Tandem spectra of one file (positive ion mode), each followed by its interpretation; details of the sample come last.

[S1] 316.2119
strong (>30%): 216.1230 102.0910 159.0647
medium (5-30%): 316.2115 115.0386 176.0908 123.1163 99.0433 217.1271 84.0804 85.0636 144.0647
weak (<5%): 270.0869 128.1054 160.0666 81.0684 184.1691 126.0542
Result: [M+H]+ of C16H29NO5; a weak lead is COC(=O)CCC(=O)OCCN1C(C)(C)CC(O)CC1(C)C or something close to it. Elutes at 14 s.
Ranked candidates for C16H29NO5 [M+H]+: 38% COC(=O)CCC(=O)OCCN1C(C)(C)CC(O)CC1(C)C | 6% C=C(CC(=O)OC)OOCCN1C(C)(C)CC(O)CC1(C)C | 3% COC(=O)CCC(=O)OCCN1C(C)(C)CCC(O)C1(C)C | 53% none of these
Peaks: 84.0804 C5H10N+ | 85.0636 C5H9O+ | 99.0433 C5H7O2+ | 102.0910 C5H12NO+ | 115.0386 C5H7O3+ | 123.1163 C9H15+ | 144.0647 C6H10NO3+ | 159.0647 C7H11O4+ | 176.0908 C7H14NO4+ | 216.1230 C10H18NO4+ | 316.2115 C16H30NO5+ precursor

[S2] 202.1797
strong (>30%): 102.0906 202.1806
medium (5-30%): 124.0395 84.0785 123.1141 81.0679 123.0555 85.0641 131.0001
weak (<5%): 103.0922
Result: Ion C11H24NO2+, likely [M+H]+ of C11H23NO2; structure open. A better scan would help confirm this. Elutes at 14 s.
Ranked candidates for C11H23NO2 [M+H]+: 39% 4-Hydroxy-1-(2-hydroxyethyl)-2,2,6,6-tetramethylpiperidine, CC1(C)CC(O)CC(C)(C)N1CCO | 61% none of these
Peaks: 85.0641 C5H9O+ | 102.0906 C5H12NO+ | 202.1806 C11H24NO2+ precursor

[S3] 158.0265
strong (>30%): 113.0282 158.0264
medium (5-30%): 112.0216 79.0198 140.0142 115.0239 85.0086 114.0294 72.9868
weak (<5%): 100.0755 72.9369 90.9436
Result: Ion C6H8NO2S+, likely [M+H]+ of C6H7NO2S; structure open. A better scan would help confirm this. Elutes at 35 s.
Peaks: 112.0216 C5H6NS+ (loss of CH2O2) | 158.0264 C6H8NO2S+ precursor

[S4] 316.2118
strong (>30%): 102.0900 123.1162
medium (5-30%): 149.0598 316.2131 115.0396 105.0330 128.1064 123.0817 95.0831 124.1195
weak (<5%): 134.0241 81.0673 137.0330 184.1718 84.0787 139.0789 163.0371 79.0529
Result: Composition C16H30NO5+; not identified further. A better scan would help confirm this. Elutes at 134 s.

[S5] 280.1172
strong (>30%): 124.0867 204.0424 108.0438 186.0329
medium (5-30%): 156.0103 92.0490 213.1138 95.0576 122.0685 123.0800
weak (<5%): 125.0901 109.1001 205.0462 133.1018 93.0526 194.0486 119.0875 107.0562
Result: By mass alone: 124.0867 C6H10N3+, 92.0490 C6H6N+. Elutes at 143 s.

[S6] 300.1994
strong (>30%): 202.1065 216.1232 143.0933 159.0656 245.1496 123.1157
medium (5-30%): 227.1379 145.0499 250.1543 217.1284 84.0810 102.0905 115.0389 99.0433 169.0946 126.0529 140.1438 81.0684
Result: By mass alone: 123.1157 C9H15+, 84.0810 C5H10N+. Elutes at 154 s.

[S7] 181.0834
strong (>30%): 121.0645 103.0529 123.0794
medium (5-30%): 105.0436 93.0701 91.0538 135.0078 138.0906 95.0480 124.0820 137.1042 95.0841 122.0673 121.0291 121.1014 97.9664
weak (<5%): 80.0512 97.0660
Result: Best ion formula, uncertain: C8H14NaO3+. May be an in-source fragment. Elutes at 154 s.
Peaks: 91.0538 C7H7+ (loss of CH7NaO3) | 93.0701 C7H9+ (loss of CH5NaO3) | 95.0480 C6H7O+ (loss of C2H7NaO2) | 103.0529 C8H7+ (loss of H7NaO3) | 121.0645 C8H9O+ (loss of H5NaO2)

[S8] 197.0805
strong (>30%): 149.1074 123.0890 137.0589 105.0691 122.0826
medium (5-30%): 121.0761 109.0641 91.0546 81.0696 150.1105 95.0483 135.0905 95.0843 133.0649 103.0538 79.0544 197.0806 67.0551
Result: Best ion formula, uncertain: C10H13O4+. Much of the strong signal is not assigned to this ion. Elutes at 155 s.

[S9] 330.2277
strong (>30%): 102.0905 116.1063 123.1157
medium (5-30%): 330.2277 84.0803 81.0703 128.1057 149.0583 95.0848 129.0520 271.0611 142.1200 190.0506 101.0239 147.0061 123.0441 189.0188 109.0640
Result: Ion C17H32NO5+, likely [M+H]+ of C17H31NO5; structure open. Elutes at 157 s.
Ranked candidates for C17H31NO5 [M+H]+: 19% CCOC(=O)CCC(=O)OC1CC(C)(C)N(CCO)C(C)(C)C1 (in silico) | 81% none of these
Peaks: 81.0703 C6H9+ | 84.0803 C5H10N+ | 95.0848 C7H11+ | 101.0239 C4H5O3+ | 102.0905 C5H12NO+ | 109.0640 C7H9O+ | 116.1063 C6H14NO+ | 123.1157 C9H15+ | 128.1057 C7H14NO+ | 149.0583 C9H9O2+ | 330.2277 C17H32NO5+ precursor

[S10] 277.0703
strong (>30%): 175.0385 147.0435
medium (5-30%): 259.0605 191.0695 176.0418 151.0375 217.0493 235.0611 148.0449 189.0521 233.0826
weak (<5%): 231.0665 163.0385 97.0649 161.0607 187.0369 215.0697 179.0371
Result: Ion C14H13O6+, likely [M+H]+ of C14H12O6; structure open. Elutes at 172 s.
Peaks: 97.0649 C6H9O+ | 147.0435 C9H7O2+ | 163.0385 C9H7O3+ | 175.0385 C10H7O3+ | 191.0695 C11H11O3+ (loss of C3H2O3) | 217.0493 C12H9O4+ (loss of C2H4O2)

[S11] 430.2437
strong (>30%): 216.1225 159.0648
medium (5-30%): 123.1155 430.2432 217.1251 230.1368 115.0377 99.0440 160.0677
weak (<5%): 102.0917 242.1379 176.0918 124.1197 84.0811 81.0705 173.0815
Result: [M+H]+ of C21H35NO8, probably COC(=O)CCC(=O)OCCN1C(C)(C)CC(OC(=O)CCC(=O)OC)CC1(C)C. Class: Carboxylic acids and derivatives. Elutes at 174 s.
Ranked candidates for C21H35NO8 [M+H]+: 78% COC(=O)CCC(=O)OCCN1C(C)(C)CC(OC(=O)CCC(=O)OC)CC1(C)C | 22% none of these
Peaks: 99.0440 C5H7O2+ | 102.0917 C5H12NO+ | 115.0377 C5H7O3+ | 123.1155 C9H15+ | 159.0648 C7H11O4+ | 176.0918 C7H14NO4+ | 216.1225 C10H18NO4+ | 242.1379 C12H20NO4+ | 430.2432 C21H36NO8+ precursor

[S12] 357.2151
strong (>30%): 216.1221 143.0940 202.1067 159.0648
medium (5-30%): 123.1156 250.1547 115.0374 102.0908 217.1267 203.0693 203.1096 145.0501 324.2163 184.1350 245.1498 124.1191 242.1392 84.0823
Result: Probably not a sample metabolite as such: magnesium adduct ion, MgC17H34N2O2Cl+. Elutes at 176 s.

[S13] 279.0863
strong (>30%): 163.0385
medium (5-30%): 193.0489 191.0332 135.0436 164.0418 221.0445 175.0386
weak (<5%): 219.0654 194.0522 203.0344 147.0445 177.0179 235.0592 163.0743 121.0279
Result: [M+H]+ of C14H14O6; a weak lead is Citreoisocoumarin, CC(=O)CC(O)Cc1cc2cc(O)cc(O)c2c(=O)o1 or something close to it. Elutes at 187 s.
Ranked candidates for C14H14O6 [M+H]+: 42% Citreoisocoumarin, CC(=O)CC(O)Cc1cc2cc(O)cc(O)c2c(=O)o1 | 58% none of these
Peaks: 135.0436 C8H7O2+ | 163.0385 C9H7O3+ | 175.0386 C10H7O3+ | 191.0332 C10H7O4+ (loss of C4H8O2) | 193.0489 C10H9O4+ (loss of C4H6O2) | 221.0445 C11H9O5+ (loss of C3H6O)

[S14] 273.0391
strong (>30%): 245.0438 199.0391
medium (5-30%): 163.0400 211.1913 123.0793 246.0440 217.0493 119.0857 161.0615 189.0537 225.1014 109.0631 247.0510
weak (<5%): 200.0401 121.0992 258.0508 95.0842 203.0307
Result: Ion C14H9O6+, likely [M+H]+ of C14H8O6; structure open. Elutes at 199 s.
Peaks: 189.0537 C11H9O3+ (loss of C3O3) | 199.0391 C12H7O3+ (loss of C2H2O3) | 217.0493 C12H9O4+ (loss of C2O2) | 245.0438 C13H9O5+ (loss of CO)

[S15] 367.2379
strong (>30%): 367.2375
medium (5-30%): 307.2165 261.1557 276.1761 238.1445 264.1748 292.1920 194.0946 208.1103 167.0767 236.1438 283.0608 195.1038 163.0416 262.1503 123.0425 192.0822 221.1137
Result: [M+H]+ of C23H30N2O2; a weak lead is Fumigaclavine C, C=CC(C)(C)c1[nH]c2cccc3c2c1CC1C3C(OC(C)=O)C(C)CN1C or something close to it. Elutes at 210 s.

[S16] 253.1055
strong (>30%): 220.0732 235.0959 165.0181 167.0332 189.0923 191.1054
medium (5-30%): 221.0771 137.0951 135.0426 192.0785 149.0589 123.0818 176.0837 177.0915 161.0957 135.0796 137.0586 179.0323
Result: Best ion formula, uncertain: C13H17O5+. Another ion of the same compound would help confirm this. Elutes at 212 s.
Peaks: 135.0796 C9H11O+ | 137.0586 C8H9O2+ | 137.0951 C9H13O+ | 149.0589 C9H9O2+ | 161.0957 C11H13O+ (loss of C2H4O4) | 165.0181 C8H5O4+ (loss of C5H12O) | 167.0332 C8H7O4+ (loss of C5H10O) | 179.0323 C9H7O4+ (loss of C4H10O) | 191.1054 C12H15O2+ (loss of CH2O3) | 220.0732 C12H12O4+• | 235.0959 C13H15O4+ (loss of H2O)

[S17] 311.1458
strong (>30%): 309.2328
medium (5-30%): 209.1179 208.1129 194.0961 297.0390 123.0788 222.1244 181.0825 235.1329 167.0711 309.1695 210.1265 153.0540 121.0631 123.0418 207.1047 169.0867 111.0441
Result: Best ion formula, uncertain: C14H24NaO6+. This spectrum alone may not be enough to confirm it. Much of the strong signal is not assigned to this ion. Elutes at 214 s.

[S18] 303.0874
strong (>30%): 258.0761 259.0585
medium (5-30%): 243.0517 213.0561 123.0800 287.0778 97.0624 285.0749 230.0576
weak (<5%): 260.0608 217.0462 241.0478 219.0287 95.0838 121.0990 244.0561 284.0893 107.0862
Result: Best ion formula, uncertain: C16H15O6+. A better scan would help confirm this. Much of the strong signal is not assigned to this ion. Elutes at 218 s.

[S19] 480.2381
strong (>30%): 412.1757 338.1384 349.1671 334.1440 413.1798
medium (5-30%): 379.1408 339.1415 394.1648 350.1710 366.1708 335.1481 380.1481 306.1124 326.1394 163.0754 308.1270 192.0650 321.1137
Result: Best ion formula, uncertain: C28H34NO6+. Elutes at 240 s.
Peaks: 163.0754 C10H11O2+ | 192.0650 C10H10NO3+ | 306.1124 C19H16NO3+ | 308.1270 C19H18NO3+ | 334.1440 C21H20NO3+ | 338.1384 C20H20NO4+ | 349.1671 C22H23NO3+• | 379.1408 C22H21NO5+• | 380.1481 C22H22NO5+ | 394.1648 C23H24NO5+ (loss of C5H10O) | 412.1757 C23H26NO6+ (loss of C5H8)

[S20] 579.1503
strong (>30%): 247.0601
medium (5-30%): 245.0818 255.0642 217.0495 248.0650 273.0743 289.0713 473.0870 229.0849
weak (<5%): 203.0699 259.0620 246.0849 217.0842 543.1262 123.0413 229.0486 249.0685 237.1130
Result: Ion C30H27O12+, likely [M+H]+ of C30H26O12; structure open. Class: Flavonoids. Elutes at 240 s.
Ranked candidates for C30H26O12 [M+H]+: 21% Epicatechin-(6'->8)-epicatechin, Oc1cc(O)c2c(c1)OC(c1cc(O)c(O)cc1-c1c(O)cc(O)c3c1OC(c1ccc(O)c(O)c1)C(O)C3)C(O)C2 | 6% OC1=C(O)CC(C23Oc4cc(O)cc(O)c4C(c4c(cc(O)c5c4OC(c4ccc(O)c(O)c4)C(O)C5)O2)C3O)C=C1 | 5% Oc1cc(O)c2c(c1)OC(c1cc(O)c(O)cc1-c1c(O)cc3c(c1O)CC(O)C(c1ccc(O)c(O)c1)O3)C(O)C2 | 5% Oc1ccc(C2Oc3c(ccc(O)c3O)C(OC3c4ccc(O)c(O)c4OC(c4ccc(O)c(O)c4)C3O)C2O)cc1 | 63% none of these
Peaks: 217.0495 C12H9O4+ | 229.0849 C14H13O3+ | 247.0601 C13H11O5+ | 255.0642 C15H11O4+ | 273.0743 C15H13O5+ | 473.0870 C26H17O9+

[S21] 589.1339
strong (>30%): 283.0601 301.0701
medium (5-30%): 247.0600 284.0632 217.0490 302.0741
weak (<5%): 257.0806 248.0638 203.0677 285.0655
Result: Best ion formula, uncertain: C31H25O12+. Elutes at 243 s.
Peaks: 217.0490 C12H9O4+ | 247.0600 C13H11O5+ | 283.0601 C16H11O5+ | 301.0701 C16H13O6+

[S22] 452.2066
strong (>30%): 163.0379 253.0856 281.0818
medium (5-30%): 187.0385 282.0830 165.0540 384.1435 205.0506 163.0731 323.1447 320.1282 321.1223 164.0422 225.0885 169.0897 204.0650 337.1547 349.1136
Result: Best ion formula, uncertain: C26H30NO6+. Another ion of the same compound would help confirm this. Elutes at 249 s.
Peaks: 163.0379 C9H7O3+ | 165.0540 C9H9O3+ | 187.0385 C11H7O3+ | 204.0650 C11H10NO3+ | 253.0856 C16H13O3+ | 320.1282 C20H18NO3+ | 384.1435 C21H22NO6+ (loss of C5H8)

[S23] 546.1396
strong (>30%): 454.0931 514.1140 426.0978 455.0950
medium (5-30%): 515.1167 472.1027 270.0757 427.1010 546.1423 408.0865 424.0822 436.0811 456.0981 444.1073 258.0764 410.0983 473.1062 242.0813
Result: Best ion formula, uncertain: C29H24NO10+. Another ion of the same compound would help confirm this. Elutes at 252 s.

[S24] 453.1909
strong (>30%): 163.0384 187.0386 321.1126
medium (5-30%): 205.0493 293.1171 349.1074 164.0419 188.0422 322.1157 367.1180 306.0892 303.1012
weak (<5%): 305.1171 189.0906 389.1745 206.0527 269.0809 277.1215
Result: Best ion formula, uncertain: C26H29O7+. Elutes at 255 s.
Peaks: 163.0384 C9H7O3+ | 187.0386 C11H7O3+ | 189.0906 C12H13O2+ | 205.0493 C11H9O4+ | 269.0809 C16H13O4+ | 293.1171 C19H17O3+ | 303.1012 C20H15O3+ | 305.1171 C20H17O3+ | 349.1074 C21H17O5+ | 367.1180 C21H19O6+ (loss of C5H10O) | 389.1745 C25H25O4+ (loss of CH2O2 + H2O)

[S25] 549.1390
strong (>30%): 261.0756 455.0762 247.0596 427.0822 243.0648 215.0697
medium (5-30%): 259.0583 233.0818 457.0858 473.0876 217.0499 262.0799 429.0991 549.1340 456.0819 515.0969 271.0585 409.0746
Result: Best ion formula, uncertain: C29H25O11+. Elutes at 263 s.
Ranked candidates for C29H24O11 [M+H]+: 14% Talaromycesone A, COC12c3c(C)cc(O)c4c(=O)oc(O)c(c34)CC1C13COC(=O)c4c(O)cc(C)c(c41)C(=O)C2C3OC(C)=O | 4% COC12c3c(C)cc(O)c4c3C(=C(O)C1C13COC(=O)c5c(O)cc(C)c(c51)C(=O)C2C3OC(C)=O)COC4=O | 82% none of these
Peaks: 215.0697 C13H11O3+ | 243.0648 C14H11O4+ | 247.0596 C13H11O5+ | 259.0583 C14H11O5+ | 261.0756 C14H13O5+ | 271.0585 C15H11O5+ | 409.0746 C18H17O11+ | 455.0762 C26H15O8+ (loss of C3H10O3) | 515.0969 C28H19O10+ (loss of CH6O) | 549.1340 C29H25O11+ precursor

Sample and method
Source: Mycochaetophora gentianae
Instrument: impact HD
Study design: Diverse fungal isolates were grown on a Cheerios-based medium and their extracts profiled by LC-MS/MS for GNPS molecular networking. Runs include fungal samples, medium controls, blanks and pooled QC.
Preparation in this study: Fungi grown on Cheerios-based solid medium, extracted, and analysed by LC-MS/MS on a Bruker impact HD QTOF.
Run details: medium: Cheerios-based medium; material: fungal culture extract
Data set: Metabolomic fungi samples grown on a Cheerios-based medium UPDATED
